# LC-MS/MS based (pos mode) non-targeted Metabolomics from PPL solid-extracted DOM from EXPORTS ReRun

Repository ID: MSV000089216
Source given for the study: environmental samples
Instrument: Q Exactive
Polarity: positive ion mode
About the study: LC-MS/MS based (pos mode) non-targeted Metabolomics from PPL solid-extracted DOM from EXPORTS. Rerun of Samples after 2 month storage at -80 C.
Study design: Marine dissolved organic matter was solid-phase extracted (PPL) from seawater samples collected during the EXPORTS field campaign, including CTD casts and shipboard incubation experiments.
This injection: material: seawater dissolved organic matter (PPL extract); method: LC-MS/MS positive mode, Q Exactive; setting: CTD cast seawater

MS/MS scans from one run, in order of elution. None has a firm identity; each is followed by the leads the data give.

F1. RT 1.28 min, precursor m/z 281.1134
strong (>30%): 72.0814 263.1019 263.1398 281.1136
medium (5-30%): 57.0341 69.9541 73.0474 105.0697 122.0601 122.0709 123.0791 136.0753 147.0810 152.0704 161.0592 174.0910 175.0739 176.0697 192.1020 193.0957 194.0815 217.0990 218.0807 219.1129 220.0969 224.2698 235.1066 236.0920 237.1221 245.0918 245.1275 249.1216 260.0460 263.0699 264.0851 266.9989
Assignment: Best ion formula, uncertain: C13H17N2O5+.

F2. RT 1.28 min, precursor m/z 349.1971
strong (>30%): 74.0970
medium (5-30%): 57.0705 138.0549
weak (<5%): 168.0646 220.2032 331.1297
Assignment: By mass alone: 74.0970 C4H12N+, 57.0705 C4H9+. Ranked ion formulas (unconfirmed): C15H29N2O7+, score 0.31.

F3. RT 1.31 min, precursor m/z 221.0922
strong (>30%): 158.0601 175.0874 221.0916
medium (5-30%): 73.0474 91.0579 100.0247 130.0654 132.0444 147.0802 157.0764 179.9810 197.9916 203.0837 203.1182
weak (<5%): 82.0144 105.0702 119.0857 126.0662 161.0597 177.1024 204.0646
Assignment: [M+H]+ of C11H12N2O3; best candidate, uncertain: Oxindolylalanine, NC(CC1C(=O)Nc2ccccc21)C(=O)O. Estimated probability 0.61.
Candidates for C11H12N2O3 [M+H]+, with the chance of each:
61% Oxindolylalanine, NC(CC1C(=O)Nc2ccccc21)C(=O)O
4% O=C(O)C1CC2c3ccccc3NOC2N1
4% 2-(3-amino-2-oxo-3,4-dihydro-1H-quinolin-4-yl)acetic acid, NC1C(=O)Nc2ccccc2C1CC(=O)O
3% O=C(O)C1CC2(O)c3ccccc3NC2N1
28% none of these
Peak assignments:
m/z 221.0916 C11H13N2O3+ (precursor)
m/z 177.1024 C10H13N2O+ loss of CO2
m/z 175.0874 C10H11N2O+ loss of CH2O2
m/z 158.0601 C10H8NO+ loss of CH5NO2
m/z 157.0764 C10H9N2+ loss of CH2O2 + H2O
m/z 147.0802 C10H11O+ loss of CH2N2O2
m/z 132.0444 C8H6NO+ loss of C3H7NO2
m/z 130.0654 C9H8N+ loss of C2H5NO3
m/z 105.0702 C8H9+ loss of C3H4N2O3

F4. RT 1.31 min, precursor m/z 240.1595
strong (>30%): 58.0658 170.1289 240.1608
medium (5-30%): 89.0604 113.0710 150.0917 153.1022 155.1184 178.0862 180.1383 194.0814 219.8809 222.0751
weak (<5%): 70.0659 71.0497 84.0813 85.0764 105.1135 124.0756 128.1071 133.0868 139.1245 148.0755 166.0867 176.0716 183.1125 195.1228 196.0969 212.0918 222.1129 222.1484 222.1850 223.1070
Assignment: Ion formula C13H22NO3+; adduct and structure open. This scan alone may not settle the call.

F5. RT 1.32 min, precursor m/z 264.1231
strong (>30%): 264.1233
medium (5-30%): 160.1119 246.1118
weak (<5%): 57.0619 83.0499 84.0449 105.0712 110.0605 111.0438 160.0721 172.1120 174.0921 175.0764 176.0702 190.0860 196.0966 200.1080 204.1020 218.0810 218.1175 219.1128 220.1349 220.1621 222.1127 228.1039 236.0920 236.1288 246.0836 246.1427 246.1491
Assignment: Ion formula C14H18NO4+; adduct and structure open. Estimated probability 1.00.
Peak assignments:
m/z 264.1233 C14H18NO4+ (precursor)
m/z 236.1288 C13H18NO3+ loss of CO
m/z 236.0920 C12H14NO4+ loss of C2H4
m/z 222.1127 C12H16NO3+ loss of C2H2O
m/z 220.1349 C13H18NO2+ loss of CO2
m/z 218.1175 C13H16NO2+ loss of CH2O2
m/z 218.0810 C12H12NO3+ loss of C2H6O
m/z 204.1020 C12H14NO2+ loss of C2H4O2
m/z 200.1080 C13H14NO+ loss of CH2O2 + H2O
m/z 196.0966 C10H14NO3+ loss of C4H4O
m/z 190.0860 C11H12NO2+ loss of C3H6O2
m/z 175.0764 C11H11O2+ loss of C3H7NO2
m/z 174.0921 C11H12NO+ loss of C3H6O3
m/z 172.1120 C12H14N+ loss of C2H4O4
m/z 160.1119 C11H14N+ loss of C3H4O4
m/z 111.0438 C6H7O2+ loss of C8H11NO2
m/z 110.0605 C6H8NO+ loss of C8H10O3
m/z 105.0712 C8H9+ loss of C6H9NO4
m/z 84.0449 C4H6NO+ loss of C10H12O3
m/z 83.0499 C5H7O+ loss of C9H11NO3

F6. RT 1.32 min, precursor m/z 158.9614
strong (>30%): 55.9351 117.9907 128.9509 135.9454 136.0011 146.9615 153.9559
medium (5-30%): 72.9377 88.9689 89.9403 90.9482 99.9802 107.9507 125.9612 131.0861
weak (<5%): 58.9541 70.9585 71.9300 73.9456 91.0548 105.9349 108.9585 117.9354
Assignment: Likely inorganic or metal-containing ion. Estimated probability 0.80.

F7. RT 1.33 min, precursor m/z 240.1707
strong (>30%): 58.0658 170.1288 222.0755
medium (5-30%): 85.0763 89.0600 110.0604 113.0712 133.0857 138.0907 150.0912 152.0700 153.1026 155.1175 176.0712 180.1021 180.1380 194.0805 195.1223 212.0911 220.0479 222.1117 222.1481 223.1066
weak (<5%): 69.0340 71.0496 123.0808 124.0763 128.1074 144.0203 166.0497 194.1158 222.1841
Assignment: Best ion formula, uncertain: C12H22N3O2+. Estimated probability 0.67.
Peak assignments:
m/z 180.1380 C11H18NO+ loss of CH4N2O
m/z 180.1021 C10H14NO2+ loss of C2H8N2
m/z 170.1288 C8H16N3O+ loss of C4H6O
m/z 155.1175 C8H15N2O+ loss of C4H7NO
m/z 153.1026 C8H13N2O+ loss of C4H9NO
m/z 150.0912 C9H12NO+ loss of C3H10N2O
m/z 128.1074 C7H14NO+ loss of C5H8N2O
m/z 113.0712 C5H9N2O+ loss of C7H13NO
m/z 110.0604 C6H8NO+ loss of C6H14N2O
m/z 85.0763 C4H9N2+ loss of C8H13NO2
m/z 58.0658 C3H8N+ loss of C9H14N2O2

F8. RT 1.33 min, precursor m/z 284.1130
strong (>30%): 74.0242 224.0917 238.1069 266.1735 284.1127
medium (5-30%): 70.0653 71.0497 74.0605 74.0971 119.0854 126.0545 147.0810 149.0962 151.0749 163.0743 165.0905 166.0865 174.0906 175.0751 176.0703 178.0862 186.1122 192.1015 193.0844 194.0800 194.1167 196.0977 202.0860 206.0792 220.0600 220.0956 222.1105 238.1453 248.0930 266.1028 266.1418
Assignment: Ion C13H18NO6+, likely [M+H]+ of C13H17NO6; structure open. Class: Carboxylic acids and derivatives. Estimated probability 0.94.
Candidates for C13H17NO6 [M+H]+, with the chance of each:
10% CC1(C)CC(=O)C(C=NC(CC(=O)O)C(=O)O)C(=O)C1
9% CC(=CC=CC(=O)O)C1CNC(C(=O)O)C1CC(=O)O (in silico)
81% none of these
Peak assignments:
m/z 284.1127 C13H18NO6+ (precursor)
m/z 266.1028 C13H16NO5+ loss of H2O
m/z 248.0930 C13H14NO4+ loss of 2 H2O
m/z 224.0917 C11H14NO4+ loss of C2H4O2
m/z 202.0860 C12H12NO2+ loss of CH6O4
m/z 196.0977 C10H14NO3+ loss of C3H4O3
m/z 186.1122 C9H16NO3+ loss of C4H2O3
m/z 178.0862 C10H12NO2+ loss of C3H6O4
m/z 176.0703 C10H10NO2+ loss of C3H8O4
m/z 175.0751 C11H11O2+ loss of C2H7NO4
m/z 166.0865 C9H12NO2+ loss of C4H6O4
m/z 149.0962 C10H13O+ loss of C3H5NO5
m/z 147.0810 C10H11O+ loss of C3H7NO5
m/z 126.0545 C6H8NO2+ loss of C7H10O4
m/z 119.0854 C9H11+ loss of C4H7NO6
m/z 74.0971 C4H12N+
m/z 74.0605 C3H8NO+
m/z 74.0242 C2H4NO2+
m/z 71.0497 C4H7O+
m/z 70.0653 C4H8N+

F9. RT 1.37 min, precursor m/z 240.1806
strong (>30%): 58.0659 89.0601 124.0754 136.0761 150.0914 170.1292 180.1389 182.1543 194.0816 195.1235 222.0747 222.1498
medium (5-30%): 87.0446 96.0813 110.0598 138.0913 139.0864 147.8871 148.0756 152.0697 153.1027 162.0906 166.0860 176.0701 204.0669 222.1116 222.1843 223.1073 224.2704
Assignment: Best ion formula, uncertain: C10H26NO5+.

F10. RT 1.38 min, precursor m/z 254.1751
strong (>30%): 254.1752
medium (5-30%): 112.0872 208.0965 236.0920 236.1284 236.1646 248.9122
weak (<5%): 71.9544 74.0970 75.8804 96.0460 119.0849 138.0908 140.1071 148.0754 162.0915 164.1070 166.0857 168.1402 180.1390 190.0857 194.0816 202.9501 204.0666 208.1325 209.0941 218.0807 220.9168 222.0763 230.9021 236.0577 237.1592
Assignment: Best ion formula, uncertain: C14H24NO3+.

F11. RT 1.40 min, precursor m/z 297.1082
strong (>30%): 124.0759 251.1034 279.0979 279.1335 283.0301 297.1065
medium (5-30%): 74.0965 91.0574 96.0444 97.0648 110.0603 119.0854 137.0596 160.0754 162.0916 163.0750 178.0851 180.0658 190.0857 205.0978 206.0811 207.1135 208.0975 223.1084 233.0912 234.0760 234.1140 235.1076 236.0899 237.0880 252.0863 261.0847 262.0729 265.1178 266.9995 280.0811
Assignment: Neutral losses: H2O to 279.0979, CH2O2 to 251.1034, C2H4O2 to 237.0880, C2H2O3 to 223.1084. Ranked ion formulas (unconfirmed): C13H17N2O6+, score 0.93. Top candidate: [M+H]+ of C13H16N2O6. If C13H17N2O6+: fragment formulas: 279.0979 C13H15N2O5+, 262.0729 C13H12NO5+, 251.1034 C12H15N2O4+, 237.0880 C11H13N2O4+, 235.1076 C12H15N2O3+, 234.0760 C12H12NO4+, 223.1084 C11H15N2O3+, 208.0975 C11H14NO3+, 207.1135 C11H15N2O2+, 206.0811 C11H12NO3+, 205.0978 C11H13N2O2+, 180.0658 C9H10NO3+, 163.0750 C10H11O2+, 162.0916 C10H12NO+, 160.0754 C10H10NO+, 137.0596 C8H9O2+, 124.0759 C7H10NO+, 119.0854 C9H11+, 110.0603 C6H8NO+, 97.0648 C6H9O+, 96.0444 C5H6NO+, 74.0965 C4H12N+.

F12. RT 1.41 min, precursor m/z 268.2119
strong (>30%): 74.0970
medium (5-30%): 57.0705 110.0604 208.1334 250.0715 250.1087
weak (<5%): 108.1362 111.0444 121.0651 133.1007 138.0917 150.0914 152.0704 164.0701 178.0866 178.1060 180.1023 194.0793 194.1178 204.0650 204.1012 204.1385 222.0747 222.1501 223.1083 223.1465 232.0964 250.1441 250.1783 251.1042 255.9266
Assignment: Best ion formula, uncertain: C12H30NO5+. This spectrum alone may not be enough to confirm it. Estimated probability 0.69.
Peak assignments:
m/z 121.0651 C8H9O+ loss of C4H21NO4
m/z 57.0705 C4H9+

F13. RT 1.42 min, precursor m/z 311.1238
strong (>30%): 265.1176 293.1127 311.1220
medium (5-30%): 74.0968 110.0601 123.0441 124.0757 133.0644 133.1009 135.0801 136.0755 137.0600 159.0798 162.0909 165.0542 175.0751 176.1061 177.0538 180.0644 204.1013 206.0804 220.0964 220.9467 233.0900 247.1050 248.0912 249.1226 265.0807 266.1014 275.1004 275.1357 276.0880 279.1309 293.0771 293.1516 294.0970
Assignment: Neutral losses: H2O + NH3 to 276.0880. By mass alone: 124.0757 C7H10NO+, 123.0441 C7H7O2+, 110.0601 C6H8NO+, 74.0968 C4H12N+.

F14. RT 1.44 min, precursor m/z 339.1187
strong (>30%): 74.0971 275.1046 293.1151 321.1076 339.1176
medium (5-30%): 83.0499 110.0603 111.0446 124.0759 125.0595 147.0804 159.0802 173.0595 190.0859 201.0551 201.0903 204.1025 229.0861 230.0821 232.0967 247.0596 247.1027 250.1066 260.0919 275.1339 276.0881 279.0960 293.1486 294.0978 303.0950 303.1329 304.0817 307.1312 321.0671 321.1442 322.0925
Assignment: Neutral losses: H2O + NH3 to 304.0817, CH3NO to 294.0978, CH2O2 to 293.1151, CH2O2 + H2O to 275.1046. By mass alone: 124.0759 C7H10NO+, 111.0446 C6H7O2+, 110.0603 C6H8NO+, 83.0499 C5H7O+, 74.0971 C4H12N+.

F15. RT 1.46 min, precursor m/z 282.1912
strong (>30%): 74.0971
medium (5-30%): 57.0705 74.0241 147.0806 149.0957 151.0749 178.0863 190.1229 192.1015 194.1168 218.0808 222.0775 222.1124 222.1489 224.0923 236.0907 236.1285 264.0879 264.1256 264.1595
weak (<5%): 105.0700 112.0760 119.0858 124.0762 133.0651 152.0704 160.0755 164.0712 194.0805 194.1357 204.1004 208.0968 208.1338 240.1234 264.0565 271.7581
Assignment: Best ion formula, uncertain: C12H28NO6+. This spectrum alone may not be enough to confirm it. Estimated probability 0.76.
Peak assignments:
m/z 152.0704 C8H10NO2+ loss of C4H18O4
m/z 149.0957 C10H13O+ loss of C2H15NO5
m/z 147.0806 C10H11O+ loss of C2H17NO5
m/z 57.0705 C4H9+

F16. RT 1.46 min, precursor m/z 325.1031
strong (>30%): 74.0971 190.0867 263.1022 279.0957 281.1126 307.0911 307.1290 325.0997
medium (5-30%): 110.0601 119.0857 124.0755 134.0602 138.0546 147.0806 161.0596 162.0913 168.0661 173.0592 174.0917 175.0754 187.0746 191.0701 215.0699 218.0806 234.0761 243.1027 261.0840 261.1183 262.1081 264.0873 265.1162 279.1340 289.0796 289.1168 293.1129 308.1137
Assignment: By mass alone: 168.0661 C8H10NO3+, 147.0806 C10H11O+, 134.0602 C8H8NO+, 119.0857 C9H11+, 110.0601 C6H8NO+, 74.0971 C4H12N+.
